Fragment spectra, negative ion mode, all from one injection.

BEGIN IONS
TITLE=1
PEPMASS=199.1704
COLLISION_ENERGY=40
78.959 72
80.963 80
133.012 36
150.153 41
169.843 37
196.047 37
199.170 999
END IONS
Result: Tentative composition C12H23O2-. Retention 18.6 min.

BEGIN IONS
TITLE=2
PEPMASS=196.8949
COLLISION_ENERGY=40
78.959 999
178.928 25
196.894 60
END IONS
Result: Likely inorganic or metal-containing ion. Confidence 0.80. The spectrum may be mixed. Retention 18.6 min.

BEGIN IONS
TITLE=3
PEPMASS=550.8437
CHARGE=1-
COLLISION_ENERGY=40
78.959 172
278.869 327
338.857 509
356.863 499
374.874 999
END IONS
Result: Likely inorganic or metal-containing ion. Confidence 0.80. Retention 18.6 min.

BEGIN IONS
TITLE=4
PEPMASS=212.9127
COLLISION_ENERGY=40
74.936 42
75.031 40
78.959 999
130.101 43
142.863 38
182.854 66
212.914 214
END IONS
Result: Likely inorganic or metal-containing ion. Confidence 0.65. Retention 18.6 min.

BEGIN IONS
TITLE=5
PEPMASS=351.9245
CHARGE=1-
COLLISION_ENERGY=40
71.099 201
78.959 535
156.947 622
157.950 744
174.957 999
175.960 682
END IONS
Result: Likely inorganic or metal-containing ion. Confidence 0.80. Retention 18.6 min.

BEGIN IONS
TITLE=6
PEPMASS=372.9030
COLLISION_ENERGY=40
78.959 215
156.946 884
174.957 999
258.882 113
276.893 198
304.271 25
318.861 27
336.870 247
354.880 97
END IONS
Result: Likely inorganic or metal-containing ion. Confidence 0.80. Retention 18.7 min.

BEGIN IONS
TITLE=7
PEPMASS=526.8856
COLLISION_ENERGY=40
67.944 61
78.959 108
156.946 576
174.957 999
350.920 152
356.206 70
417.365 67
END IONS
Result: Likely inorganic or metal-containing ion. Confidence 0.80. Retention 18.7 min.

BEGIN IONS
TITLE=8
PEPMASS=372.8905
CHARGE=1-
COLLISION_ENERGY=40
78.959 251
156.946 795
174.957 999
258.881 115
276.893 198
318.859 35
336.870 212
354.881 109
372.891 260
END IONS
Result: Likely inorganic or metal-containing ion. Confidence 0.80. The spectrum may be mixed. Retention 18.7 min.

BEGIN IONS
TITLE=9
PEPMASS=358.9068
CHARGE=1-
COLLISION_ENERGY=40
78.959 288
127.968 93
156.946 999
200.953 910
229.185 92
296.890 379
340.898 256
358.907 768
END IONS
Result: Likely inorganic or metal-containing ion. Confidence 0.80. Retention 18.7 min.

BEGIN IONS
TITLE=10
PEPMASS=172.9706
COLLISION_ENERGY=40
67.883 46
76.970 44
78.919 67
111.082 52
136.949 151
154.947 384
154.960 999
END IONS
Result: Likely inorganic or metal-containing ion. Confidence 0.80. Retention 18.7 min.

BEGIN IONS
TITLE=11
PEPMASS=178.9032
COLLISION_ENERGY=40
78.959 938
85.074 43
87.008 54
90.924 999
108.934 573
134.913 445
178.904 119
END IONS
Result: Likely inorganic or metal-containing ion. Confidence 0.80. Retention 18.7 min.

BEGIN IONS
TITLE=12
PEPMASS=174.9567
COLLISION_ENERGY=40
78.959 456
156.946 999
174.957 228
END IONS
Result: [M-H]- of CH6O6P2, probably Medronic acid, O=P(O)(O)CP(=O)(O)O. Confidence 0.81. Retention 18.7 min.
Annotated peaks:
  m/z 78.959 O3P- metaphosphate
  m/z 156.946 CH3O5P2-
  m/z 174.957 CH5O6P2- (precursor)
Chance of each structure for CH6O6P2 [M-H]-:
  Medronic acid, O=P(O)(O)CP(=O)(O)O: 81%
  something else: 19%

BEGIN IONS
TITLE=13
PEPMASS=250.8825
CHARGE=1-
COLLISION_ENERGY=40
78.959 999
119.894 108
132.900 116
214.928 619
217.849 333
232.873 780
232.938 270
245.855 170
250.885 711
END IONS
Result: Likely inorganic or metal-containing ion. Confidence 0.80. Retention 18.7 min.

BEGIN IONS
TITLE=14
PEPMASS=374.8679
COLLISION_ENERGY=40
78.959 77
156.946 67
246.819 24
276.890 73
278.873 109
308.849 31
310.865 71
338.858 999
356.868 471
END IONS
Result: Likely inorganic or metal-containing ion. Confidence 0.80. The spectrum may be mixed. Retention 18.7 min.

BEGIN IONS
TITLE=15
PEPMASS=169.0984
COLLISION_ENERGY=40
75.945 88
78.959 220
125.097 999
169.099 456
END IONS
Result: Ion formula C8H13N2O2-; adduct and structure open. Retention 18.7 min.

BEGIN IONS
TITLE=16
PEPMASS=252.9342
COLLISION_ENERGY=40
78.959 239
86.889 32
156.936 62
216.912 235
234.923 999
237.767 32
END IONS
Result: Likely inorganic or metal-containing ion. Confidence 0.80. Retention 18.7 min.

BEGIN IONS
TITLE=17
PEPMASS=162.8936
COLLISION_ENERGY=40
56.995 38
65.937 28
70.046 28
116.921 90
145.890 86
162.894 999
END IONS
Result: Likely inorganic or metal-containing ion. Confidence 0.65. Retention 18.7 min.

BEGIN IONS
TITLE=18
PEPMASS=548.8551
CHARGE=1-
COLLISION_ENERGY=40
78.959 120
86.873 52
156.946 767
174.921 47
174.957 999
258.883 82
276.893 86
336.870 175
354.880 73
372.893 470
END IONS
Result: Likely inorganic or metal-containing ion. Confidence 0.80. The spectrum may be mixed. Retention 18.7 min.

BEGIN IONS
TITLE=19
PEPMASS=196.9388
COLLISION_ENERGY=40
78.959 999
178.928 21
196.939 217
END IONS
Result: [M+Na-2H]- of CH6O6P2, probably Medronic acid, O=P(O)(O)CP(=O)(O)O. Another ion of the same compound would help confirm this. Confidence 0.75. Retention 18.7 min.
Annotated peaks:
  m/z 78.959 O3P- metaphosphate
  m/z 196.939 CH4NaO6P2- (precursor)

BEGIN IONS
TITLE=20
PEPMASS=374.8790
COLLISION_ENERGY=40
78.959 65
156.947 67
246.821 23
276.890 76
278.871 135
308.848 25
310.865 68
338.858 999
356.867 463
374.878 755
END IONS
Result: Likely inorganic or metal-containing ion. Confidence 0.80. Retention 18.7 min.

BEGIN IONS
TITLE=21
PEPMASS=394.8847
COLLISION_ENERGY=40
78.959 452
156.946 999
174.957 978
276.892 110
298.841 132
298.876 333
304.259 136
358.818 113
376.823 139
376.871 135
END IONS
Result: Likely inorganic or metal-containing ion. Confidence 0.80. Retention 18.7 min.

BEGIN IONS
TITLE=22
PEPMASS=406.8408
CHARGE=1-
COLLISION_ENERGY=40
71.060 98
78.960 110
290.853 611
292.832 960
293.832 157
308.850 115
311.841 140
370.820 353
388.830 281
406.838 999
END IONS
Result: Likely inorganic or metal-containing ion. Confidence 0.80. Retention 18.7 min.

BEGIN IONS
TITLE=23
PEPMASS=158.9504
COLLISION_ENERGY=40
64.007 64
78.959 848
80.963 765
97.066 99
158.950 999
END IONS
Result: Likely inorganic or metal-containing ion. Confidence 0.80. The spectrum may be mixed. Retention 18.7 min.

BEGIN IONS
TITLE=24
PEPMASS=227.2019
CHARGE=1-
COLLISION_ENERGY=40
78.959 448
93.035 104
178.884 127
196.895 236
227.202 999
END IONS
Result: Tentative composition C14H27O2-. Retention 18.7 min.

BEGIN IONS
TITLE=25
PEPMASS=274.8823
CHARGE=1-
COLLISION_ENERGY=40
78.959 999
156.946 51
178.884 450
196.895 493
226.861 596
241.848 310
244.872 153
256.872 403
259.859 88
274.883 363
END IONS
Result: Likely inorganic or metal-containing ion. Confidence 0.80. Retention 18.7 min.

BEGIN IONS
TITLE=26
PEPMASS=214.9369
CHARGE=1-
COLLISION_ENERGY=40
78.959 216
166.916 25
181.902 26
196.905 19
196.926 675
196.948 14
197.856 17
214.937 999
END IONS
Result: Likely inorganic or metal-containing ion. Confidence 0.80. Retention 18.7 min.

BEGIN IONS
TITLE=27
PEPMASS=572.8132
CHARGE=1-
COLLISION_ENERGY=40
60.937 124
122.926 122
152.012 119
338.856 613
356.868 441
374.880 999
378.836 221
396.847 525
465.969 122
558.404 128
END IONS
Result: Likely inorganic or metal-containing ion. Confidence 0.80. The spectrum may be mixed. Retention 18.8 min.

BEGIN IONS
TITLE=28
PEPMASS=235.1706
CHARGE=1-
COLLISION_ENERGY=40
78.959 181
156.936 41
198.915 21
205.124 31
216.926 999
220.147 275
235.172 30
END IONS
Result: Ion formula C15H23O2-; adduct and structure open. Much of the strong signal is not assigned to this ion. The spectrum may be mixed. Retention 18.8 min.

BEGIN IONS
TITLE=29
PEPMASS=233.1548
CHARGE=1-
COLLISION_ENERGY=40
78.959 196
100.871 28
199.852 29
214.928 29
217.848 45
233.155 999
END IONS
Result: Tentative composition C15H21O2-. Retention 18.8 min.

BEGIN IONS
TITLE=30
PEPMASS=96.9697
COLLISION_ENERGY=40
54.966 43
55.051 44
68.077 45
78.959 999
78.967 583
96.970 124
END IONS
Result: Likely inorganic or metal-containing ion. Confidence 0.65. Retention 18.8 min.

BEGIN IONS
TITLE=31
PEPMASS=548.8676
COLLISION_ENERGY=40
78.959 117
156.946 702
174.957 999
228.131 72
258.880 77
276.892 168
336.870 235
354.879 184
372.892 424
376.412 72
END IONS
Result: Likely inorganic or metal-containing ion. Confidence 0.80. Retention 18.8 min.

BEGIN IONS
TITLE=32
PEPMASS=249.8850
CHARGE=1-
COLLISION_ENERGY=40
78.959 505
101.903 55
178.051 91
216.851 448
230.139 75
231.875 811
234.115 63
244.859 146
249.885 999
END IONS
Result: Likely inorganic or metal-containing ion. Confidence 0.80. Retention 18.8 min.

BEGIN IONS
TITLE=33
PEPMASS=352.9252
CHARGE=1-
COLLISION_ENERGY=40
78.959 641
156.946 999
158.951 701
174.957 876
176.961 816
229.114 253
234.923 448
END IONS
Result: Likely inorganic or metal-containing ion. Confidence 0.80. Retention 18.8 min.

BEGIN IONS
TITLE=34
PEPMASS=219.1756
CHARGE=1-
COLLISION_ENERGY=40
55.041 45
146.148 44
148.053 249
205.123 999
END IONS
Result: Tentative composition C15H23O-. Much of the strong signal is not assigned to this ion. Retention 18.8 min.

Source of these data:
MS platform: Thermo Q Exactive HF-X Orbitrap
Method: negative ion data-dependent MS/MS
Run type: pooled QC
Run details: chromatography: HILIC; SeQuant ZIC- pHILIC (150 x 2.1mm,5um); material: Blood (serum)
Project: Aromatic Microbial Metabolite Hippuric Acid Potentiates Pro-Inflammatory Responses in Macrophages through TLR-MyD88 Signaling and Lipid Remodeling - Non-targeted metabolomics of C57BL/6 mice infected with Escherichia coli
